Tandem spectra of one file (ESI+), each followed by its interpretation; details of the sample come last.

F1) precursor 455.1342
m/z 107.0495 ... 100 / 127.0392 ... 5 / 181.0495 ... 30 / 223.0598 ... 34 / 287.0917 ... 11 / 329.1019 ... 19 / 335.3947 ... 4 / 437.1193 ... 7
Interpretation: Ion formula probably C24H23O9+. This scan alone may not settle the call. (p = 0.73). RT 351 s.
Peak formulas, by exact mass: 107.0495: C7H7O+; 127.0392: C6H7O3+; 181.0495: C9H9O4+; 223.0598: C11H11O5+; 287.0917: C16H15O5+; 329.1019: C18H17O6+

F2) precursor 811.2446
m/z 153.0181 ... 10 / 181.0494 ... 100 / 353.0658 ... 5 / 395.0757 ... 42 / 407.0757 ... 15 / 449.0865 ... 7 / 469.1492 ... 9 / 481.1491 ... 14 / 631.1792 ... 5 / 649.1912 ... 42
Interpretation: Ion formula probably C40H43O18+. (p = 0.69). RT 353 s.
Peak formulas, by exact mass: 153.0181: C7H5O4+; 181.0494: C9H9O4+; 353.0658: C19H13O7+; 395.0757: C21H15O8+; 407.0757: C22H15O8+; 449.0865: C24H17O9+; 469.1492: C25H25O9+; 481.1491: C26H25O9+; 631.1792: C34H31O12+; 649.1912: C34H33O13+

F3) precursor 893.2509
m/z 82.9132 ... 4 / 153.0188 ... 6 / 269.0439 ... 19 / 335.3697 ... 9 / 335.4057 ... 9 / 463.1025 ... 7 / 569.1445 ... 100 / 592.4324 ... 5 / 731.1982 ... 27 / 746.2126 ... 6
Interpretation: Ion formula probably C44H45O20+. (p = 0.60). RT 353 s.
Peak formulas, by exact mass: 153.0188: C7H5O4+; 269.0439: C15H9O5+; 463.1025: C25H19O9+; 569.1445: C32H25O10+; 731.1982: C38H35O15+

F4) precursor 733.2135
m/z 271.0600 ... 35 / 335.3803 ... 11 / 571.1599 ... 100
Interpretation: Ion formula probably C38H37O15+. (p = 0.57). RT 356 s.
Peak formulas, by exact mass: 271.0600: C15H11O5+; 571.1599: C32H27O10+

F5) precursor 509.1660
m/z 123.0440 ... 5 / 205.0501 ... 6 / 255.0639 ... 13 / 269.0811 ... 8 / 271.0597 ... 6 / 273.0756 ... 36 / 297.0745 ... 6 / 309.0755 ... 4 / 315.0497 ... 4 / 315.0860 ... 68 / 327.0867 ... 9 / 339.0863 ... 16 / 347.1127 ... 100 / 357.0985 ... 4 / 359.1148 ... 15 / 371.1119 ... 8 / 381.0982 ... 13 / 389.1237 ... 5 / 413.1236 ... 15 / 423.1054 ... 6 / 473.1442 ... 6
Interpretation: Likely formula C24H28O12 ([M+H]+, ion C24H29O12+). (p = 0.85). RT 364 s.
Peak formulas, by exact mass: 123.0440: C7H7O2+; 205.0501: C11H9O4+; 269.0811: C16H13O4+; 271.0597: C15H11O5+; 273.0756: C15H13O5+; 315.0497: C16H11O7+; 315.0860: C17H15O6+; 327.0867: C18H15O6+; 347.1127: C18H19O7+; 357.0985: C19H17O7+; 359.1148: C19H19O7+; 371.1119: C20H19O7+; 381.0982: C21H17O7+; 389.1237: C20H21O8+; 413.1236: C22H21O8+ (loss of C2H8O4); 473.1442: C24H25O10+ (loss of 2 H2O)

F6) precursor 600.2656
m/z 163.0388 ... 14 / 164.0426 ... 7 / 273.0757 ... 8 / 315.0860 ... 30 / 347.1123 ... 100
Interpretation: Ion formula probably C28H42NO13+. (p = 0.53). RT 364 s.
Peak formulas, by exact mass: 163.0388: C9H7O3+; 273.0757: C15H13O5+; 315.0860: C17H15O6+; 347.1123: C18H19O7+

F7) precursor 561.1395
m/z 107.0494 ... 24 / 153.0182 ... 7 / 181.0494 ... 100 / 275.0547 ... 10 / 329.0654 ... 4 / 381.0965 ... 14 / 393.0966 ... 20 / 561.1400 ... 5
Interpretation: Ion formula probably C30H25O11+. (p = 0.63). RT 394 s.
Peak formulas, by exact mass: 107.0494: C7H7O+; 153.0182: C7H5O4+; 181.0494: C9H9O4+; 275.0547: C14H11O6+; 329.0654: C17H13O7+; 381.0965: C21H17O7+; 393.0966: C22H17O7+; 561.1400: C30H25O11+ (precursor)

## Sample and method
Organism or sample type: Malus domestica
Acquired on: Orbitrap Fusion
Study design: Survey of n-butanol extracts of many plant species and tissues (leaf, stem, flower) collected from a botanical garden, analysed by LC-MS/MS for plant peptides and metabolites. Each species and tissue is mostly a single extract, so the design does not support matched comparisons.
Material: leaf
Setting: botanical garden, adult live plants
Project: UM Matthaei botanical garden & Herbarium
Keywords: Plant peptides
MassIVE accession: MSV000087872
